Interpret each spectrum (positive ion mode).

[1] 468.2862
436.261 999 C25H39ClNO3+
468.288 523 precursor
438.256 470
145.065 403 C10H9O+
230.094 327
437.264 327
181.043 229 C10H10ClO+
199.053 215
232.088 188 C14H15ClN+
201.048 156 C13H10Cl+
214.086 126
439.263 111
117.124 99
117.985 90
187.039 90 C11H7O3+
123.114 84
135.085 81
212.082 81 C11H15ClNO+
420.258 80
146.076 78
183.041 77 C6H12ClO4+
461.210 77
117.083 74
213.082 74
421.077 74
135.043 72 C8H7O2+
138.090 72 C8H12NO+
197.073 71 C11H14ClO+
Annotation?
Ion formula probably C26H43ClNO4+. Estimated probability 0.58. Eluted at 349 s.
Chance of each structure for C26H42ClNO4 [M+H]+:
- Malyngamide L, CCCCCCCC(CC=CCCC(=O)N(C)CC(=CCl)C1=CCC(O)C(C)C1=O)OC 29%
- CCCCCCCC(CC=CCCC(=O)N(C)CC(=CCl)C1=CCC(C)C(O)C1=O)OC 8%
- none of these 63%

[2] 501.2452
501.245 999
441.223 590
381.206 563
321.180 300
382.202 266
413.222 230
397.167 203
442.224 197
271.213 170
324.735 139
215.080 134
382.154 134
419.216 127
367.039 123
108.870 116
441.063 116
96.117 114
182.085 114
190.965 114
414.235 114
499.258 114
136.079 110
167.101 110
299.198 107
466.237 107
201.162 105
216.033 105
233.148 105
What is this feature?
Ion formula probably C26H38NaO8+. Eluted at 423 s.

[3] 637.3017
637.300 999 precursor
559.268 145 C35H35N4O3+
560.271 133 C32H38N3O6+
619.293 127 C37H39N4O5+
362.927 90
545.256 77 C34H33N4O3+
587.263 73 C36H35N4O4+
226.951 70
430.914 57
549.286 53 C34H37N4O3+
531.241 52 C33H31N4O3+
503.233 46
620.293 46
459.213 44
474.234 42 C28H32N3O4+
422.239 40
476.218 36
489.221 35
514.240 35 C35H32NO3+
621.286 32
475.222 29
578.287 29
591.290 28
269.171 26 C10H25N2O6+
473.231 26
459.253 26
487.220 25
550.273 25 C34H36N3O4+
What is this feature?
Ion formula probably C37H41N4O6+. Estimated probability 0.60. Eluted at 575 s.
Chance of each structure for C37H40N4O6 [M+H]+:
- C=CC12C=C(C)C(O)(C=C3N=C(C=C4N=C(C=c5cc(C)c([nH]5)=C1)C(C)=C4C(=CCC=O)CC(=O)OC)C(CCC(=O)OC)=C3C)N2 19%
- C=CC12C=C(C=CCC=O)C(O)(C=C3N=C(C=C4N=C(C=c5cc(C)c([nH]5)=C1)C(C)=C4CCC(=O)OC)C(CCC(=O)OC)=C3C)N2 5%
- none of these 76%

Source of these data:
Organism: Cyanobacteria
Mass spectrometer: maXis
Preparation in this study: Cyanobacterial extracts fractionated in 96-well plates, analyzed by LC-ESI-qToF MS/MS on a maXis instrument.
Method: LC-ESI-qToF MS/MS, maXis
Study: Cyanobacteria
